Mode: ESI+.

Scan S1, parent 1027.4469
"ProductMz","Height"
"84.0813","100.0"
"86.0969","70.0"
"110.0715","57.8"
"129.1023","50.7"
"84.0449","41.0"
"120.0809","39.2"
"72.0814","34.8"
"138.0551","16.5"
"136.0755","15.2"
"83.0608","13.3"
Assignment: Fragments with one fitting formula: 120.0809 C8H10N+, 86.0969 C5H12N+, 84.0813 C5H10N+, 84.0449 C4H6NO+, 83.0608 C4H7N2+, 72.0814 C4H10N+. Observed at 6.0 min.

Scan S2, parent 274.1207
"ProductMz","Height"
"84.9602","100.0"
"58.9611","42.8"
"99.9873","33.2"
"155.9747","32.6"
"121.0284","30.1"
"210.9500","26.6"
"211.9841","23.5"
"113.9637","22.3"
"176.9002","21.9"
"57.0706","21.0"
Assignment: Fragments with one fitting formula: 57.0706 C4H9+. Observed at 5.9 min.

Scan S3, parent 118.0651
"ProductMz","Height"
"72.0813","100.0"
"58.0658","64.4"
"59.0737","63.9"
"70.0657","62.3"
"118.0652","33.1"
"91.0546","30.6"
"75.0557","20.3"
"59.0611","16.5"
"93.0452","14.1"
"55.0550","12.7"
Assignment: Best ion formula, uncertain: C8H8N+. The call may need more than this one scan. Observed at 3.7 min.

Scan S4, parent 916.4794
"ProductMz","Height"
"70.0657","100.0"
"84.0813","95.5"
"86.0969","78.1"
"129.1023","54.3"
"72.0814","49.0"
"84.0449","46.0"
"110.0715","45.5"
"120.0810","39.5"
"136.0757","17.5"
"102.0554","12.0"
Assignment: Fragments with one fitting formula: 120.0810 C8H10N+, 102.0554 C4H8NO2+, 86.0969 C5H12N+, 84.0813 C5H10N+, 84.0449 C4H6NO+, 72.0814 C4H10N+, 70.0657 C4H8N+. Observed at 6.1 min.

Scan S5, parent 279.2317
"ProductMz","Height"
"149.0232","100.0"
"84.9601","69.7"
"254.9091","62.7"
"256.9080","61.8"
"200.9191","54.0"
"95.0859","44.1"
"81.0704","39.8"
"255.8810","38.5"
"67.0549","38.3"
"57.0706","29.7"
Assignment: Best ion formula, uncertain: C18H31O2+. Some main peaks are unassigned, so the spectrum may be mixed. Observed at 6.9 min.

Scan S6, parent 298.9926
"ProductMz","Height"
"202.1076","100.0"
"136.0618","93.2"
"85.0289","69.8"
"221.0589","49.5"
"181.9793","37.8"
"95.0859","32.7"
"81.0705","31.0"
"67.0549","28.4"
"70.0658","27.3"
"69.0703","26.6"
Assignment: Fragments with one fitting formula: 95.0859 C7H11+, 85.0289 C4H5O2+, 81.0705 C6H9+, 70.0658 C4H8N+, 69.0703 C5H9+, 67.0549 C5H7+. Observed at 0.8 min.

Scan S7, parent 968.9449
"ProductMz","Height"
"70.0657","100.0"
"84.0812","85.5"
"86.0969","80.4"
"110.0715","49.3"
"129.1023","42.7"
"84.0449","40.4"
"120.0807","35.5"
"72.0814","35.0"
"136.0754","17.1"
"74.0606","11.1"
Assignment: Fragments with one fitting formula: 120.0807 C8H10N+, 110.0715 C5H8N3+, 86.0969 C5H12N+, 84.0812 C5H10N+, 84.0449 C4H6NO+, 74.0606 C3H8NO+, 72.0814 C4H10N+, 70.0657 C4H8N+. Observed at 6.1 min.

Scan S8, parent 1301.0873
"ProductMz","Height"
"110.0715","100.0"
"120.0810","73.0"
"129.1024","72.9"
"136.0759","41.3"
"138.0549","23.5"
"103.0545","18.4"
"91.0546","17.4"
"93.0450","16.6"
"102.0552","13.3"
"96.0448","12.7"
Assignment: Fragments with one fitting formula: 120.0810 C8H10N+, 103.0545 C8H7+, 102.0552 C4H8NO2+, 96.0448 C5H6NO+, 93.0450 C5H5N2+, 91.0546 C7H7+. Observed at 6.1 min.

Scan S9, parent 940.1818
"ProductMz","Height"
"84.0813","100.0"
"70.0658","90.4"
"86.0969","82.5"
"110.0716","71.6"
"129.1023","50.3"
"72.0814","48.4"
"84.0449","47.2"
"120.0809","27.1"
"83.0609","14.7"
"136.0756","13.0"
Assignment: Fragments with one fitting formula: 120.0809 C8H10N+, 86.0969 C5H12N+, 84.0813 C5H10N+, 84.0449 C4H6NO+, 83.0609 C4H7N2+, 72.0814 C4H10N+, 70.0658 C4H8N+. Observed at 6.1 min.

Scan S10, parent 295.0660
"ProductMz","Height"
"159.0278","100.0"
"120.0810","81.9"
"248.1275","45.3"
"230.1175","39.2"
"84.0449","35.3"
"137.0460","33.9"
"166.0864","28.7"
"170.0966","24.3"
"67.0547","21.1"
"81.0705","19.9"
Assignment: Best ion formula, uncertain: C10H8N8NaO2+. This ion alone may not settle the call. Some main peaks are unassigned, so the spectrum may be mixed. Observed at 1.5 min.

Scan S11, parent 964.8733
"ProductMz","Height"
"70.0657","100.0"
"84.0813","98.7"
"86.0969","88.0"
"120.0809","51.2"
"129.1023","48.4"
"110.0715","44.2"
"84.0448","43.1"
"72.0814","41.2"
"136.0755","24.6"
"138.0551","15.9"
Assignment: Fragments with one fitting formula: 120.0809 C8H10N+, 110.0715 C5H8N3+, 86.0969 C5H12N+, 84.0813 C5H10N+, 84.0448 C4H6NO+, 72.0814 C4H10N+, 70.0657 C4H8N+. Observed at 6.0 min.

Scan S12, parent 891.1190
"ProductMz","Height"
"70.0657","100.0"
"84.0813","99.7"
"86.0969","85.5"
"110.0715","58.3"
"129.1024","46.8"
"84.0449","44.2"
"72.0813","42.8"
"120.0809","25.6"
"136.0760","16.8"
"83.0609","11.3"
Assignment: Fragments with one fitting formula: 120.0809 C8H10N+, 110.0715 C5H8N3+, 86.0969 C5H12N+, 84.0813 C5H10N+, 84.0449 C4H6NO+, 83.0609 C4H7N2+, 72.0813 C4H10N+, 70.0657 C4H8N+. Observed at 6.1 min.

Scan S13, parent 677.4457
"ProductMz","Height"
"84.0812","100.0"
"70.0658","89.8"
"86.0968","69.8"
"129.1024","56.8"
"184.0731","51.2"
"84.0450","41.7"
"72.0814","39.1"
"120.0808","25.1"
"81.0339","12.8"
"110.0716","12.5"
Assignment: Fragments with one fitting formula: 120.0808 C8H10N+, 86.0968 C5H12N+, 84.0812 C5H10N+, 84.0450 C4H6NO+, 81.0339 C5H5O+, 72.0814 C4H10N+, 70.0658 C4H8N+. Observed at 6.0 min.

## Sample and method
Source: Mus musculus
Instrument: Q Exactive
Material: heart slices
Latitude and longitude as deposited: 35.19 N, 97.44 W
Extract: methanol-water (1:1)
Method: C8 column, positive mode, Q Exactive
Project: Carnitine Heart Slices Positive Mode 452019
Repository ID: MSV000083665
